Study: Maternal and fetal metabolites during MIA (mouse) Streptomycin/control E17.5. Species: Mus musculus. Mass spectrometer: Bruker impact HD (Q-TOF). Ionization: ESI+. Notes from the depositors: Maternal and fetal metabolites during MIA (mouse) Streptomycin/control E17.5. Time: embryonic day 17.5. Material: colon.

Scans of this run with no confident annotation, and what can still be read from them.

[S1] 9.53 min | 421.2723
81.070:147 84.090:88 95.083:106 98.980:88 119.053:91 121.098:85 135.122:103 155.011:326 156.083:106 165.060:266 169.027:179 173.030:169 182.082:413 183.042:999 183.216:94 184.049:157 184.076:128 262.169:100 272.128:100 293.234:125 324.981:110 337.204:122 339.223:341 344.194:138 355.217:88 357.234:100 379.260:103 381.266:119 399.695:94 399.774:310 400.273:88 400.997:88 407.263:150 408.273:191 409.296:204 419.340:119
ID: Ion formula probably C21H42O6P+. This ion alone may not settle the call. Much of the strong signal is not assigned to this ion.

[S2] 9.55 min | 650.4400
125.001:52[C2H6O4P+] 184.074:999[C5H15NO4P+] 185.079:62 259.170:58[C17H23O2+] 650.438:381[C33H65NO9P+ (precursor)]
ID: Ion C33H65NO9P+, likely [M+H]+ of C33H64NO9P; structure open. Confidence 0.85.

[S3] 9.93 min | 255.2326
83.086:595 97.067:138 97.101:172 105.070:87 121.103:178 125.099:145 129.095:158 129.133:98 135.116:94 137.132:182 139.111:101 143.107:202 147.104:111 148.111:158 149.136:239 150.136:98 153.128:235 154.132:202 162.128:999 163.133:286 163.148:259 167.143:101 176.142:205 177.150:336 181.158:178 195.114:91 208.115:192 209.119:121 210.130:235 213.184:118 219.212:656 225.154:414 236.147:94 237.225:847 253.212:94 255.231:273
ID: Composition C16H31O2+; not identified further.

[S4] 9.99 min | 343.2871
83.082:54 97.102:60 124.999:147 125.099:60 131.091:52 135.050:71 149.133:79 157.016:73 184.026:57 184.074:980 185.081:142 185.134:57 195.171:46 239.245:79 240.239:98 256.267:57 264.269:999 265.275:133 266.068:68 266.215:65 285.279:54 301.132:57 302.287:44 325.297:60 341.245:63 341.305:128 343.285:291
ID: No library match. Formula: undetermined. Small ions: 97.102 C7H13+.

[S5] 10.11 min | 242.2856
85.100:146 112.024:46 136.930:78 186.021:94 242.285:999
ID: Composition C16H36N+; not identified further.

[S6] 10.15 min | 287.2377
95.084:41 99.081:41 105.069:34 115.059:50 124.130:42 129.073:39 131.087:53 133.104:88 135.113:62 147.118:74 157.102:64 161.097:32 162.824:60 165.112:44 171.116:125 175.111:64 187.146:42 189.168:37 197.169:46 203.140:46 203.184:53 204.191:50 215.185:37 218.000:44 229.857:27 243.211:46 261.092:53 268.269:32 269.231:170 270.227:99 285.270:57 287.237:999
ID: Composition C20H31O+; not identified further.

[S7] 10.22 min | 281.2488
83.087:422[C6H11+] 93.072:90 95.086:163[C7H11+] 97.102:327[C7H13+] 109.103:156 111.117:328[C8H15+] 119.085:133[C9H11+] 121.101:91[C9H13+] 123.118:91[C9H15+] 125.133:184[C9H17+] 133.103:150 135.116:78[C10H15+] 137.099:112 139.149:95[C10H19+] 147.119:179 149.135:161 151.111:97[C10H15O+] 153.128:77[C10H17O+] 155.108:83[C9H15O2+] 161.134:185 165.128:131[C11H17O+] 167.144:72[C11H19O+] 175.148:100 179.147:101 179.177:82 181.158:109[C12H21O+] 185.155:75[C11H21O2+ (loss of C7H12)] 193.161:144 207.176:83[C14H23O+ (loss of C4H10O)] 211.170:108[C13H23O2+ (loss of C5H10)] 221.227:115[C16H29+ (loss of C2H4O2)] 245.229:461[C18H29+ (loss of 2 H2O)] 246.234:150 263.238:999[C18H31O+ (loss of H2O)] 264.243:159 281.251:353[C18H33O2+ (precursor)]
ID: Ion C18H33O2+, likely [M+H]+ of C18H32O2; structure open. Confidence 0.83.

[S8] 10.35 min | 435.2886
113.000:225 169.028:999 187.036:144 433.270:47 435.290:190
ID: Composition C22H44O6P+; not identified further. This scan alone may not settle the call.

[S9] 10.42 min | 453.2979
113.000:320[CH6O4P+] 169.027:835[C4H10O5P+] 187.039:93 341.306:999[C21H41O3+] 342.311:231 435.286:491[C22H44O6P+ (loss of H2O)] 436.295:101
ID: Tentatively CCCCCCCCCCCCCCCCCC(=O)OCC(O)COP(=O)(O)OC or a related isomer (C22H45O7P, [M+H]+). Confidence 0.53.
Ranked candidates for C22H45O7P [M+H]+: 0.38 CCCCCCCCCCCCCCCCCC(=O)OCC(O)COP(=O)(O)OC | 0.03 CCCCCCCCCCCCCCCCCC(=O)OC(CO)COP(=O)(O)OC (in silico) | 0.59 not listed

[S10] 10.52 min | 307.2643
81.071:140[C6H9+] 83.088:30 95.086:330[C7H11+] 96.089:28 107.088:39 109.103:149 119.085:18[C9H11+] 121.102:44[C9H13+] 123.119:73 131.087:21[C10H11+] 133.106:18 135.119:45 137.132:70[C10H17+] 151.115:24 151.145:58 155.103:22 165.163:38[C12H21+] 166.176:19 173.133:58 177.127:20[C12H17O+] 179.182:47 181.122:26[C11H17O2+] 187.148:37 193.159:32[C13H21O+] 195.138:50[C12H19O2+] 201.159:20 205.159:50[C14H21O+] 207.171:21 209.152:92 215.178:22 223.171:55[C14H23O2+ (loss of C6H12)] 237.192:48 247.242:24[C18H31+ (loss of C2H4O2)] 271.243:55[C20H31+ (loss of 2 H2O)] 289.252:55[C20H33O+ (loss of H2O)] 307.264:999[C20H35O2+ (precursor)]
ID: Ion C20H35O2+, likely [M+H]+ of C20H34O2; structure open. Confidence 0.80.

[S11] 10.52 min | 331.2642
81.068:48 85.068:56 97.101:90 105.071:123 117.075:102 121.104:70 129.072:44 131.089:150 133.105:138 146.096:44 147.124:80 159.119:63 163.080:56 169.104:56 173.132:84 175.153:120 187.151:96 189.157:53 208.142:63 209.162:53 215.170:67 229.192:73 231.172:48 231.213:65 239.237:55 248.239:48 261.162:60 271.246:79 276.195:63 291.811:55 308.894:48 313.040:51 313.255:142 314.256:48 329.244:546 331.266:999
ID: Composition C22H35O2+; not identified further.

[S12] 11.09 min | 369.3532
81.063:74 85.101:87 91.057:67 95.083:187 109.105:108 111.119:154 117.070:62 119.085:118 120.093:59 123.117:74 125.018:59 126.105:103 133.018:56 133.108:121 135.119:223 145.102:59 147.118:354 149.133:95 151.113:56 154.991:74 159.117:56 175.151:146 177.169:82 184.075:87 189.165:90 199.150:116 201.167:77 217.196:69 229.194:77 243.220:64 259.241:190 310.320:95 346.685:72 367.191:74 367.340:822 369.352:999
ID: Ion formula probably C27H45+.

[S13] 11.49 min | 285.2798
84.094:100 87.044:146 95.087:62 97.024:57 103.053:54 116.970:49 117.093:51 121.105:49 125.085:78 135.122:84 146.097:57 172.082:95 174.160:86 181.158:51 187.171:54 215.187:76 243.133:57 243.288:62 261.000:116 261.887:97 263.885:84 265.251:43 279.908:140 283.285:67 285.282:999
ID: Ion formula probably C18H37O2+.

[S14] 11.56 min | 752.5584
125.001:55[C2H6O4P+] 184.075:999 185.078:49 361.274:301[C23H37O3+] 362.279:75 392.291:108[C20H43NO4P+] 484.279:41 609.527:238 610.528:104 611.538:115[C41H71O3+] 612.549:40[C37H75NO3P+] 750.546:257 752.558:335[C43H79NO7P+ (precursor)]
ID: Ion formula probably C43H79NO7P+. Confidence 0.55.

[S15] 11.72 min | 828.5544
86.096:49[C5H12N+] 146.984:219[C4H4O4P+] 184.075:703 185.079:64 186.078:30 478.331:38 550.331:30 623.506:46 624.514:39 645.484:501 646.491:196 647.482:48 769.482:215[C43H71NaO8P+ (loss of C3H9N)] 770.485:192 771.487:68 824.628:49 825.577:29 826.573:29 826.668:41 828.549:999[C46H80NNaO8P+ (precursor)]
ID: Ion formula probably C46H80NNaO8P+. Confidence 0.89.

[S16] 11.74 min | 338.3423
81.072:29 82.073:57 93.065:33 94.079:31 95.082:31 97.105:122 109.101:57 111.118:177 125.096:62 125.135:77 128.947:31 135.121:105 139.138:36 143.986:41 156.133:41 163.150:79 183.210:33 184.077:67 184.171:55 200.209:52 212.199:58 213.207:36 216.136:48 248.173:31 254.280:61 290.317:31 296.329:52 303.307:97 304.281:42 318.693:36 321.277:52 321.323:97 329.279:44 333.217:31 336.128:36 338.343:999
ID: Likely the lipid FA 22:1 amide (C22H43NO, [M+H]+).
